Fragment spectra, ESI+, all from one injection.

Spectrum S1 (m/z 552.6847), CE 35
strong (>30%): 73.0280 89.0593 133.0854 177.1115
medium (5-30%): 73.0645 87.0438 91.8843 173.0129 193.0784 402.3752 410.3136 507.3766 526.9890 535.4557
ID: No formula scored well. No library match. The spectrum may be mixed. RT 5.4 min.

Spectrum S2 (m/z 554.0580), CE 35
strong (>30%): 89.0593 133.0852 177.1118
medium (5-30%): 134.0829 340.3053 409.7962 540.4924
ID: No formula scored well. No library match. RT 5.5 min.

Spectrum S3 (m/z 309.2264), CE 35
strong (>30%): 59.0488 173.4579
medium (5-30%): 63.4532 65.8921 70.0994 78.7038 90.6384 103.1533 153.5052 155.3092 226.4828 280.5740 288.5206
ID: [M+H]+ of C15H32O6; best candidate, uncertain: PPG (5), CC(O)COC(C)COC(C)COC(C)COC(C)CO. Much of the strong signal is not assigned to this ion. RT 5.3 min.

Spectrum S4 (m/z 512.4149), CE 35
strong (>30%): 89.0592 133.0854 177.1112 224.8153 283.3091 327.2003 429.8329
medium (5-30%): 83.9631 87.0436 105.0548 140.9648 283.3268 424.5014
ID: Likely formula C26H54O8 ([M+NH4]+, ion C26H58NO8+). RT 5.3 min.
Peak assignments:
87.0436: C4H7O2+
89.0592: C4H9O2+
105.0548: C4H9O3+
133.0854: C6H13O3+
177.1112: C8H17O4+
327.2003: C14H31O8+ (loss of C12H27N)
Candidates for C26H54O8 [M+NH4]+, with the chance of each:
Dodecylheptaglycol, CCCCCCCCCCCCOCCOCCOCCOCCOCCOCCOCCO (0.30)
CCCCCCCCCCC(C)OCCOCCOCCOCCOCCOCCOCCO (in silico) (0.05)
something else (0.65)

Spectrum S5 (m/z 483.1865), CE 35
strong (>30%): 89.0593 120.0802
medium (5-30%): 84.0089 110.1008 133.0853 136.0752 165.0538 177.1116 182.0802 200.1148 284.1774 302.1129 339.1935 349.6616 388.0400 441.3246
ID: No formula scored well. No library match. The spectrum may be mixed. RT 5.4 min.

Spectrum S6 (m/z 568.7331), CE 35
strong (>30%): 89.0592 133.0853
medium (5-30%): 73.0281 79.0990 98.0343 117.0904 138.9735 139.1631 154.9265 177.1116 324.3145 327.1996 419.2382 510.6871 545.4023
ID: No formula scored well. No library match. The spectrum may be mixed. RT 5.3 min.

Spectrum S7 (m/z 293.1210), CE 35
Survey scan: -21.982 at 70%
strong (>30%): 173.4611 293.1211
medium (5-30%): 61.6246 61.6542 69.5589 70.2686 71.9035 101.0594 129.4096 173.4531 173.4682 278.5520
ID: Tentative composition C11H18N4NaO4+. A better scan would help confirm this. Much of the strong signal is not assigned to this ion. RT 5.3 min.

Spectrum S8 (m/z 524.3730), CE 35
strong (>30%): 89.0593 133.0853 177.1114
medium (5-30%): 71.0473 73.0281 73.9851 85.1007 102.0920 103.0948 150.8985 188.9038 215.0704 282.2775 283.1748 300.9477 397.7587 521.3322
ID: No formula scored well. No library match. The spectrum may be mixed. RT 5.4 min.

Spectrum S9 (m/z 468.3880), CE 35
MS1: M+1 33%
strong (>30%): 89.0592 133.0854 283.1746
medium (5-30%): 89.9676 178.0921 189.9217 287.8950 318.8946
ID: Likely formula C24H50O7 ([M+NH4]+, ion C24H54NO7+). Class: Organooxygen compounds. RT 5.2 min.
Peak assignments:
283.1746: C12H27O7+ (loss of C12H27N)
Candidates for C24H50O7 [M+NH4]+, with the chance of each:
Hexaethylene glycol monododecyl ether, CCCCCCCCCCCCOCCOCCOCCOCCOCCOCCO (0.14)
CCCCCCCCCCC(C)OCCOCCOCCOCCOCCOCCO (in silico) (0.10)
CC(C)CC(C)CC(CC(C)C)OCCOCCOCCOCCOCCOCCO (0.05)
something else (0.71)

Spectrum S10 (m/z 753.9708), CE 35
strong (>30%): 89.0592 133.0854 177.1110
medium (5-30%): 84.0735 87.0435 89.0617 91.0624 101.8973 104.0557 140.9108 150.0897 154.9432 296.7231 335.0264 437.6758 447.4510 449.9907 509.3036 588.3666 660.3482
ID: No formula scored well. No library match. The spectrum may be mixed. RT 5.2 min.

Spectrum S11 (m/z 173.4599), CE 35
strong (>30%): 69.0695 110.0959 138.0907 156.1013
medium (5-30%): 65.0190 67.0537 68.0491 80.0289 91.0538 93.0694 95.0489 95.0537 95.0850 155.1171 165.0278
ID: No formula scored well. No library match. The spectrum may be mixed. RT 5.3 min.

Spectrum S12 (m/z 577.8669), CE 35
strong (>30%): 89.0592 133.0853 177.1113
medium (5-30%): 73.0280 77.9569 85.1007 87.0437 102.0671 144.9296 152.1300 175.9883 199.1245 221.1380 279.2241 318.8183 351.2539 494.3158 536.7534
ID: No formula scored well. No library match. The spectrum may be mixed. RT 5.3 min.

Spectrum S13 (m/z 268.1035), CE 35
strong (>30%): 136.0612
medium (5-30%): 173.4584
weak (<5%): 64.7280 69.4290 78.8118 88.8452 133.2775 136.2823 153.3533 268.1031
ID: Tentatively Adenosine, Nc1ncnc2c1ncn2C1OC(CO)C(O)C1O or a related isomer (C10H13N5O4, [M+H]+). A better scan would help confirm this. RT 5.4 min.
Peak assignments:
136.0612: C5H6N5+ (loss of C5H8O4)
268.1031: precursor
Candidates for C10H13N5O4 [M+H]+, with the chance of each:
Adenosine, Nc1ncnc2c1ncn2C1OC(CO)C(O)C1O (0.27)
2-(6-aminopurin-9-yl)oxane-3,4,5-triol, Nc1ncnc2c1ncn2C1OCC(O)C(O)C1O (0.07)
something else (0.66)

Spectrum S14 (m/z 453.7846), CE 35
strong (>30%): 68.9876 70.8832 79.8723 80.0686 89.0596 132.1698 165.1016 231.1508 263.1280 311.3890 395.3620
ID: Reads as inorganic or metal-containing ion. A better scan would help confirm this. The spectrum may be mixed. RT 5.2 min.

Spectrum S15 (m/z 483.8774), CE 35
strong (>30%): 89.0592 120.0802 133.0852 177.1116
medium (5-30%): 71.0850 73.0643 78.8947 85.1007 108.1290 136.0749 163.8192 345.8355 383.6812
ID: No formula scored well. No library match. The spectrum may be mixed. RT 5.4 min.

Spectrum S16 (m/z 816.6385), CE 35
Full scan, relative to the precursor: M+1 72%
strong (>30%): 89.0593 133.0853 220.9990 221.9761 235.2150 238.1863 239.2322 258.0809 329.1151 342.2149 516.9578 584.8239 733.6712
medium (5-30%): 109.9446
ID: Tentative composition C42H90NO13+. A better scan would help confirm this. Much of the strong signal is not assigned to this ion. RT 5.3 min.

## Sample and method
Species: Homo sapiens
MS platform: Obitrap ID-X Tribrid
Study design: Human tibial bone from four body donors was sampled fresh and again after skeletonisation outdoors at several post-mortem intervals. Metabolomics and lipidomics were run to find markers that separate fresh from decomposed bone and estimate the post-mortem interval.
Sample metadata: decomposition stage: Skeletonised; time: 872 days post-mortem; material: tibial bone; method: HILIC, positive ESI, metabolomics; clinical group: deceased body donor
Study: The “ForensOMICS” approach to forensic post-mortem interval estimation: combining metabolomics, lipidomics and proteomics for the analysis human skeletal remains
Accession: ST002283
